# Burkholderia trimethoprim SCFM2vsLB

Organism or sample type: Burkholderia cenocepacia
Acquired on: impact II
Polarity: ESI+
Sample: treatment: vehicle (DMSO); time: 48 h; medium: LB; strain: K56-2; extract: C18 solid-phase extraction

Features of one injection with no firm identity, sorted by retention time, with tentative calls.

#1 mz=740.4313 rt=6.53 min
{[70.064, 18] C4H8N+,[86.096, 4] C5H12N+,[120.080, 7] C8H10N+,[155.081, 18] C7H11N2O2+,[183.148, 18] C10H19N2O+,[195.112, 4] C10H15N2O2+,[211.143, 10] C11H19N2O2+,[217.133, 19] C13H17N2O+,[229.155, 22] C11H21N2O3+,[240.170, 4] C12H22N3O2+,[245.128, 16] C14H17N2O2+,[252.134, 9] C12H18N3O3+,[268.165, 9] C13H22N3O3+,[279.172, 4],[337.222, 15],[342.238, 8],[365.218, 10],[376.223, 10],[399.201, 5],[473.275, 21],[496.311, 8],[740.432, 100] precursor}
Annotation?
C38H58N7O8+; most likely C38H57N7O8 as [M+H]+. No structure assigned. Class: Polypeptides.

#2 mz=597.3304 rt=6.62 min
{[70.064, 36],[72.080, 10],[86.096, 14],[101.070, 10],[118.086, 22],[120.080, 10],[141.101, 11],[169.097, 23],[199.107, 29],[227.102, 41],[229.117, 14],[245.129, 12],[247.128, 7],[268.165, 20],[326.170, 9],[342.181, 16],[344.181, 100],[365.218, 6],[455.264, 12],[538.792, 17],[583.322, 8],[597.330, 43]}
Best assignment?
Small ions: 118.086 C5H12NO2+, 101.070 C4H9N2O+, 86.096 C5H12N+, 72.080 C4H10N+, 70.064 C4H8N+.

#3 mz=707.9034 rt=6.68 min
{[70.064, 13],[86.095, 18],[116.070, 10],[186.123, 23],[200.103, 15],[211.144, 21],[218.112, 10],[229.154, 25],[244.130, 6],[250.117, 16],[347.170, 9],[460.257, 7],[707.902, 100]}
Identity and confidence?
Small ions: 116.070 C5H10NO2+, 86.095 C5H12N+, 70.064 C4H8N+.

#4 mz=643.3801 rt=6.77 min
{[70.064, 42] C4H8N+,[86.096, 12] C5H12N+,[120.080, 14] C8H10N+,[127.086, 50] C6H11N2O+,[155.081, 69] C7H11N2O2+,[183.148, 100] C10H19N2O+,[211.143, 40] C11H19N2O2+,[217.133, 9] C13H17N2O+,[229.154, 5] C11H21N2O3+,[245.185, 14] C12H25N2O3+,[284.138, 21] C16H18N3O2+,[302.149, 7] C16H20N3O3+,[342.238, 41],[371.206, 4],[512.285, 3],[643.379, 96] precursor}
What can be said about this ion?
Tentatively CCC(C)C(NC(=O)C1CCCN1C(=O)C(Cc1ccccc1)NC(=O)C1CCCN1C(=O)CN)C(=O)NC(CC(C)C)C(=O)O or a related isomer (C33H50N6O7, [M+H]+). Class: Polypeptides.
Chance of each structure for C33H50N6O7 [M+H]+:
- CCC(C)C(NC(=O)C(NC(=O)C1CCCN1C(=O)C(Cc1ccccc1)NC(=O)C1CCCN1C(=O)CN)C(C)CC)C(=O)O: 0.20
- CCC(C)C(NC(=O)C1CCCN1C(=O)C(Cc1ccccc1)NC(=O)C1CCCN1C(=O)CN)C(=O)NC(CC(C)C)C(=O)O: 0.08
- not listed: 0.72

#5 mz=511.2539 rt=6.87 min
{[70.064, 34] C4H8N+,[116.070, 13] C5H10NO2+,[130.064, 16] C9H8N+,[183.148, 4] C10H19N2O+,[227.117, 100] C14H15N2O+,[229.154, 23] C11H21N2O3+,[255.112, 81] C15H15N2O2+,[283.107, 45] C16H15N2O3+,[380.159, 14],[509.300, 4]}
Best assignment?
C27H35N4O6+; most likely C27H34N4O6 as [M+H]+. No structure assigned. A better scan would help confirm this.

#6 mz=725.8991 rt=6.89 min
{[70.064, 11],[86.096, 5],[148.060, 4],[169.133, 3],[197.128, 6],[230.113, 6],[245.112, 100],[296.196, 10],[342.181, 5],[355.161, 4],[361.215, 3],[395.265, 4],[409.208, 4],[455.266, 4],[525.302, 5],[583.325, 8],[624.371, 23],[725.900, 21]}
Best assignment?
Small ions: 86.096 C5H12N+, 70.064 C4H8N+.

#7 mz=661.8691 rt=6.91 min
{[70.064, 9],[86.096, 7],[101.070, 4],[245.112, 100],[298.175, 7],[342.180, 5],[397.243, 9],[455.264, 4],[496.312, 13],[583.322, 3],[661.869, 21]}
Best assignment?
Small ions: 86.096 C5H12N+, 70.064 C4H8N+.

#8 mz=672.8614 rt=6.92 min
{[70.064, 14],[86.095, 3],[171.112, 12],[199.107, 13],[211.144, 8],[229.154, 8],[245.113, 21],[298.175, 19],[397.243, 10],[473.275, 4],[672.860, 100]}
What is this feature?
Small ions: 86.095 C5H12N+, 70.064 C4H8N+.
